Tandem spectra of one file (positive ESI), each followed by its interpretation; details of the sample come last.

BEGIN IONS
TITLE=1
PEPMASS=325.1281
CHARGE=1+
325.1283 999 precursor
307.1229 392
293.1463 444
293.1119 371
279.1240 317 C15H19O5+
261.1134 375 C15H17O4+
247.0955 333
243.1015 217 C15H15O3+
233.1154 267
229.0858 236 C14H13O3+
219.1007 310
215.1071 300 C14H15O2+
205.0845 202
201.0909 366 C13H13O2+
191.1064 211 C12H15O2+
187.1120 207 C13H15O+
187.0749 229 C12H11O2+
177.0907 222 C11H13O2+
173.0963 285 C12H13O+
161.0963 209 C11H13O+
159.0806 292 C11H11O+
145.1012 223 C11H13+
END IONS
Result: Composition C16H21O7+; not identified further. tR 4.5 min.

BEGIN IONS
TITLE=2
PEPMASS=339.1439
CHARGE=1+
339.1462 999 precursor
322.1298 200
321.1368 465
307.1285 468
303.1236 272 C17H19O5+
289.1150 202
275.1288 390 C16H19O4+
261.1149 260
257.1175 222 C16H17O3+
243.1014 303 C15H15O3+
233.1160 273
229.1221 228 C15H17O2+
219.0995 199
215.1068 344 C14H15O2+
201.0918 248 C13H13O2+
191.1069 224 C12H15O2+
189.0910 210 C12H13O2+
187.1124 231 C13H15O+
187.0756 206 C12H11O2+
173.0963 296 C12H13O+
159.0808 214 C11H11O+
157.1017 209 C12H13+
END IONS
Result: Ion C17H23O7+, likely [M+H]+ of C17H22O7; structure open. tR 4.6 min.

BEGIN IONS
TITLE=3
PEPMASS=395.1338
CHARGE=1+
395.1327 999 precursor
377.1644 269
377.1244 200 C19H21O8+
363.1573 203
363.1130 147
359.1508 194
349.1274 141
331.1569 180
317.1389 152 C18H21O5+
313.1443 149
303.1252 137
299.1291 186 C18H19O4+
285.1140 153
271.1333 189 C17H19O3+
271.0976 149 C16H15O4+
257.1178 169 C16H17O3+
243.1012 138 C15H15O3+
229.1223 176 C15H17O2+
229.0866 133 C14H13O3+
215.1073 143 C14H15O2+
199.1123 123 C14H15O+
157.1013 123 C12H13+
END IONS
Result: Tentative composition C19H23O9+. tR 4.9 min.

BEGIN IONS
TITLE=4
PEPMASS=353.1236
353.1221 999 precursor
336.1440 269
335.1549 356
335.1151 223
321.1445 392
321.1023 172
317.1398 241
307.1193 175 C16H19O6+
289.1449 248
289.1099 226
275.1281 172 C16H19O4+
271.1333 222
261.1109 179
257.1180 178 C16H17O3+
243.1018 180 C15H15O3+
229.1225 226 C15H17O2+
229.0858 188 C14H13O3+
215.1069 237 C14H15O2+
201.0912 246 C13H13O2+
187.1123 188 C13H15O+
173.0958 209 C12H13O+
159.0806 183 C11H11O+
END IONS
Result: Composition C17H21O8+; not identified further. This scan alone may not settle the call. tR 4.6 min.

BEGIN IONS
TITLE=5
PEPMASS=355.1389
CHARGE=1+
355.1375 999 precursor
337.1336 475
323.1223 370
319.1182 299 C17H19O6+
309.1363 275
305.1094 326
295.1277 427
291.1242 343 C16H19O5+
277.1153 537
273.1130 236 C16H17O4+
259.0966 392 C15H15O4+
249.1142 207
245.1176 277 C15H17O3+
231.1020 374 C14H15O3+
217.0848 261
213.0919 234 C14H13O2+
205.0861 210 C12H13O3+
203.1071 293 C13H15O2+
189.0911 318 C12H13O2+
175.0753 216 C11H11O2+
173.0960 225 C12H13O+
159.0807 220 C11H11O+
END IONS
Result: Ion C17H23O8+, likely [M+H]+ of C17H22O8; structure open. tR 4.6 min.

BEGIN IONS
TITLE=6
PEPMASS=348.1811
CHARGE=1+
348.1811 636 precursor
330.1708 110 C19H24NO4+
330.1340 75
313.1289 131
304.1912 999 C18H26NO3+
302.2112 175
299.1128 91
295.1182 98
281.1024 123
272.2012 229
267.1229 103 C14H19O5+
263.0918 76 C14H15O5+
253.1070 117 C13H17O5+
235.0972 109 C13H15O4+
214.1588 89 C15H20N+
207.1015 90 C12H15O3+
200.1436 418 C14H18N+
188.1435 80 C13H18N+
187.1356 307 C13H17N+•
172.1119 143 C12H14N+
158.0968 84 C11H12N+
146.0966 140 C10H12N+
END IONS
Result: Tentative composition C19H26NO5+. This scan alone may not settle the call. tR 4.9 min.

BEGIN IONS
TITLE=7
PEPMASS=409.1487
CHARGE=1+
409.1496 999 precursor
391.1399 301 C20H23O8+
377.1774 146
377.1289 189
373.1295 176 C20H21O7+
363.1456 148 C19H23O7+
359.1149 151
345.1351 219 C19H21O6+
331.1211 190
313.1081 161 C18H17O5+
303.1255 131
299.1286 131 C18H19O4+
285.1140 189
271.0973 132 C16H15O4+
257.1158 139
227.1070 133 C15H15O2+
215.1066 126 C14H15O2+
201.0912 130 C13H13O2+
171.1174 127 C13H15+
157.1012 127 C12H13+
153.0548 132 C8H9O3+
95.0494 125 C6H7O+
END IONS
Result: Ion C20H25O9+, likely [M+H]+ of C20H24O9; structure open. tR 4.7 min.

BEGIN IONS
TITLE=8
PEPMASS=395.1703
395.1743 999 precursor
377.1654 438
377.1246 426
363.1549 362
363.1127 281
359.1500 367 C20H23O6+
349.1298 309 C18H21O7+
331.1550 323 C19H23O5+
331.1197 364
317.1367 299
317.1057 269
313.1442 257 C19H21O4+
303.1268 257
299.1290 308 C18H19O4+
289.1078 252 C16H17O5+
285.1137 265
271.1323 312 C17H19O3+
271.0984 249
257.1171 314 C16H17O3+
229.1220 330 C15H17O2+
215.1069 257 C14H15O2+
201.0913 278 C13H13O2+
END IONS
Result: Ion C20H27O8+, likely [M+H]+ of C20H26O8; structure open. tR 4.9 min.

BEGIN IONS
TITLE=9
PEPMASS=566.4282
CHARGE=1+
566.4279 999 precursor
548.4179 405 C30H54N5O4+
453.3434 52 C24H45N4O4+
452.3585 25
435.3338 174 C24H43N4O3+
341.2432 46 C18H33N2O4+
339.2776 52
322.2496 235 C18H32N3O2+
321.2646 24
228.1601 154 C12H22NO3+
227.1755 39 C12H23N2O2+
226.1918 93 C12H24N3O+
210.1490 22 C12H20NO2+
209.1651 365 C12H21N2O+
208.1812 22 C12H22N3+
163.0761 17 C10H11O2+
121.0648 18 C8H9O+
114.0915 371 C6H12NO+
113.1077 62 C6H13N2+
107.0856 17 C8H11+
96.0808 103 C6H10N+
95.0492 20 C6H7O+
END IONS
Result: Tentatively O=C1CCCCCNC(=O)CCCCCNC(=O)CCCCCNC(=O)CCCCCNC(=O)CCCCCN1 (C30H55N5O5, [M+H]+). tR 4.9 min.
Structure candidates for C30H55N5O5 [M+H]+, most likely first: O=C1CCCCCNC(=O)CCCCCNC(=O)CCCCCNC(=O)CCCCCNC(=O)CCCCCN1 58%; none of these 42%

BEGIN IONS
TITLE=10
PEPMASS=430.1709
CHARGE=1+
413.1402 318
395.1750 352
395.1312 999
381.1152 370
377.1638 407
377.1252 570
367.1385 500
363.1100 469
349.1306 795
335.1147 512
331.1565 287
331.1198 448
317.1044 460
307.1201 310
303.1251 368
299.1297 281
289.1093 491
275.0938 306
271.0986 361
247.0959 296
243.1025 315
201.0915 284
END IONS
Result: Composition C19H28NO10+; not identified further. This scan alone may not settle the call. tR 4.6 min.

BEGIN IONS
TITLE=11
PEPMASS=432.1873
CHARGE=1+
400.1528 363
397.1538 999
397.1109 416
379.1399 809 C19H23O8+
369.1132 397
365.1238 732 C18H21O8+
361.1283 429 C19H21O7+
351.1446 787 C18H23O7+
351.1071 440 C17H19O8+
347.1125 568 C18H19O7+
337.1268 546
337.0989 432
333.1344 640 C18H21O6+
319.1179 718 C17H19O6+
301.1078 473 C17H17O5+
291.1231 485 C16H19O5+
259.0971 449
245.1169 385
231.1024 442 C14H15O3+
205.0857 404 C12H13O3+
173.0968 388 C12H13O+
95.0494 526 C6H7O+
END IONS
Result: Tentative composition C19H30NO10+. tR 4.5 min.

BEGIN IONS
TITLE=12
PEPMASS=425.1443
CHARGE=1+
425.1431 999 precursor
407.1856 175
407.1369 204
393.1267 142
389.1686 128
389.1248 128 C20H21O8+
375.1064 142
365.1263 129
361.1289 178 C19H21O7+
347.1151 168
329.1397 129 C19H21O5+
329.1032 191 C18H17O6+
315.1244 132
301.1086 156 C17H17O5+
287.1283 136 C17H19O4+
283.0979 137 C17H15O4+
273.1129 172 C16H17O4+
269.1180 131 C17H17O3+
255.1025 154 C16H15O3+
241.1231 129 C16H17O2+
227.1078 139 C15H15O2+
201.0918 128 C13H13O2+
END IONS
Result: Tentative composition C20H25O10+. tR 4.7 min.

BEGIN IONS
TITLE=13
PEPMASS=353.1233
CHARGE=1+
353.1216 999 precursor
336.1468 168
335.1516 309
335.1136 160 C17H19O7+
321.1442 222
317.1394 236
307.1562 153
289.1443 206
289.1094 157
275.1295 174
275.0923 176 C15H15O5+
267.1862 281
257.1170 185 C16H17O3+
229.1224 210 C15H17O2+
229.0863 157 C14H13O3+
215.1071 165 C14H15O2+
201.0910 187 C13H13O2+
187.1122 175 C13H15O+
187.0752 162 C12H11O2+
173.0963 161 C12H13O+
159.0805 155 C11H11O+
145.1016 152 C11H13+
END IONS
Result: Composition C17H21O8+; not identified further. This scan alone may not settle the call. tR 4.9 min.

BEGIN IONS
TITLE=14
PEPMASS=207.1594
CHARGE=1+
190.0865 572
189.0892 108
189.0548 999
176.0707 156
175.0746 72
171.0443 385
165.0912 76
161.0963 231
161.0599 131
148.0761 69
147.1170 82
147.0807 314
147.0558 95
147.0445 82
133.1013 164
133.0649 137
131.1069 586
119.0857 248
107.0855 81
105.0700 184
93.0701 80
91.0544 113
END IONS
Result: Ion C10H23O4+, likely [M+H]+ of C10H22O4; structure open. Much of the strong signal is not assigned to this ion. tR 4.6 min.

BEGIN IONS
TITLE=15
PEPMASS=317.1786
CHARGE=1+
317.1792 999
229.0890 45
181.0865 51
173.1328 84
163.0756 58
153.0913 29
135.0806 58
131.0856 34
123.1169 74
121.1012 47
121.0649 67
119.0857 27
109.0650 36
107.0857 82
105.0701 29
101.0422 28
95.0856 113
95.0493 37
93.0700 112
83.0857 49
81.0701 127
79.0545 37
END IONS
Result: Candidate ion formulas, none certain: C16H29O4S+ (100% of fragment height). Top candidate: [M+H]+ of C16H28O4S. If C16H29O4S+: fragments: 229.0890 C11H17O3S+, 181.0865 C10H13O3+, 173.1328 C13H17+, 163.0756 C10H11O2+, 153.0913 C9H13O2+, 135.0806 C9H11O+, 131.0856 C10H11+, 123.1169 C9H15+, 121.1012 C9H13+, 121.0649 C8H9O+, 119.0857 C9H11+, 109.0650 C7H9O+, 107.0857 C8H11+, 105.0701 C8H9+, 101.0422 C5H9S+, 95.0856 C7H11+, 95.0493 C6H7O+, 93.0700 C7H9+, 83.0857 C6H11+, 81.0701 C6H9+, 79.0545 C6H7+. tR 4.5 min.

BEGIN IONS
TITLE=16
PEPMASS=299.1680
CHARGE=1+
299.1682 999 precursor
233.1538 56 C15H21O2+
187.1483 57 C14H19+
173.1327 227 C13H17+
163.1484 52 C12H19+
163.0754 87 C10H11O2+
149.1328 57 C11H17+
145.1014 55 C11H13+
143.0163 171 C6H7O2S+
135.0806 66 C9H11O+
131.0857 70 C10H11+
131.0163 98 C5H7O2S+
123.1169 151 C9H15+
121.1013 96 C9H13+
121.0650 73 C8H9O+
119.0857 58 C9H11+
107.0856 146 C8H11+
105.0700 57 C8H9+
95.0856 176 C7H11+
93.0700 140 C7H9+
83.0858 66 C6H11+
81.0701 183 C6H9+
END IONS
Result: Tentative composition C16H27O3S+. tR 4.6 min.

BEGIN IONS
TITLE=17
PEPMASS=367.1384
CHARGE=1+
367.1385 999 precursor
349.1723 159
349.1317 243
335.1613 212
335.1223 272
331.1190 134 C18H19O6+
321.1363 127
317.1100 139
307.1228 133
303.1247 235
289.1097 157
275.1299 131
271.0974 135 C16H15O4+
261.1137 152
257.1172 158 C16H17O3+
243.1010 189 C15H15O3+
229.1218 140 C15H17O2+
229.0863 124 C14H13O3+
215.1062 171 C14H15O2+
201.0909 169 C13H13O2+
187.1118 125 C13H15O+
173.0963 154 C12H13O+
END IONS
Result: Ion C18H23O8+, likely [M+H]+ of C18H22O8; structure open. tR 4.7 min.

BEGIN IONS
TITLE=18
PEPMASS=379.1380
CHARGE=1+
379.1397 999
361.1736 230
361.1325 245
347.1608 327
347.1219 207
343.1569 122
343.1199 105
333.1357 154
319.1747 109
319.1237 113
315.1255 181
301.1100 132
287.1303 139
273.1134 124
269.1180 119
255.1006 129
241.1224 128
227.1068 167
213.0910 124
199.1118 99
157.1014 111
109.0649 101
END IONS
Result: Composition C19H23O8+; not identified further. This scan alone may not settle the call. tR 4.7 min.

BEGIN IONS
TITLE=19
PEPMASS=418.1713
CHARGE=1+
383.1326 999
369.1158 322
365.1610 373
365.1231 737 C18H21O8+
355.1390 429 C17H23O8+
351.1075 523 C17H19O8+
347.1104 307
337.1286 738 C17H21O7+
333.0966 386 C17H17O7+
323.1131 677 C16H19O7+
319.1180 420 C17H19O6+
305.1028 674 C16H17O6+
291.1231 322 C16H19O5+
287.0917 325 C16H15O5+
277.1073 466 C15H17O5+
273.1123 373 C16H17O4+
263.0917 348
259.0969 401 C15H15O4+
245.0811 362
231.1016 376
217.0861 334 C13H13O3+
147.0806 345 C10H11O+
END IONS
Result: Ion C18H28NO10+, likely [M+NH4]+ of C18H24O10; structure open. tR 4.6 min.

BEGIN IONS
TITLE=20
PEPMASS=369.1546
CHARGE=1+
369.1535 999 precursor
352.1424 222
351.1468 388
337.1382 277
333.1344 280 C18H21O6+
319.1208 202
305.1396 271 C17H21O5+
291.1241 334 C16H19O5+
287.1284 243 C17H19O4+
273.1133 313 C16H17O4+
259.1340 243 C16H19O3+
259.0960 186 C15H15O4+
245.1174 314 C15H17O3+
231.1013 280 C14H15O3+
227.1068 238 C15H15O2+
217.0861 225 C13H13O3+
203.1067 247 C13H15O2+
189.0910 232 C12H13O2+
187.1118 195 C13H15O+
173.0961 203 C12H13O+
161.0965 211 C11H13O+
159.0806 216 C11H11O+
END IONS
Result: Ion C18H25O8+, likely [M+H]+ of C18H24O8; structure open. tR 4.9 min.

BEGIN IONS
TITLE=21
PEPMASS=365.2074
365.2088 482 precursor
348.1812 999 C19H26NO5+
347.1529 124
347.1156 61
333.1444 206
329.1406 60
319.1201 61
305.1499 269 C16H21N2O4+
304.1911 942 C18H26NO3+
301.1447 67 C18H21O4+
301.1123 68
287.1300 65
273.1208 121
245.1268 81
241.1227 61 C16H17O2+
227.1068 75
214.1590 71 C15H20N+
213.0913 61
200.1435 261 C14H18N+
187.1358 179 C13H17N+•
185.0964 60 C13H13O+
173.0965 61 C12H13O+
END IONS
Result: Composition C19H29N2O5+; not identified further. This scan alone may not settle the call. tR 4.9 min.

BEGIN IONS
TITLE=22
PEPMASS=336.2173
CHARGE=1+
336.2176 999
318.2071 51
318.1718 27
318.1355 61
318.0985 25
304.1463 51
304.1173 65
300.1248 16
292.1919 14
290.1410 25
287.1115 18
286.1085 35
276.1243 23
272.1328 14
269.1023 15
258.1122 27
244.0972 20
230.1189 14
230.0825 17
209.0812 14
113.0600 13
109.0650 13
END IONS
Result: Composition C19H30NO4+; not identified further. This scan alone may not settle the call. tR 4.5 min.

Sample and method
Source given for the study: environmental samples
Mass spectrometer: Q Exactive
Preparation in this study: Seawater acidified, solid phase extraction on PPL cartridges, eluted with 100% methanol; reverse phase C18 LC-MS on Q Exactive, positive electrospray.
Extract: solid phase extraction (PPL), methanol
Material: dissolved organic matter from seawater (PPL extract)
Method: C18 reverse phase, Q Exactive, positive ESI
Data set: Lab ETNP 2017 and 2018
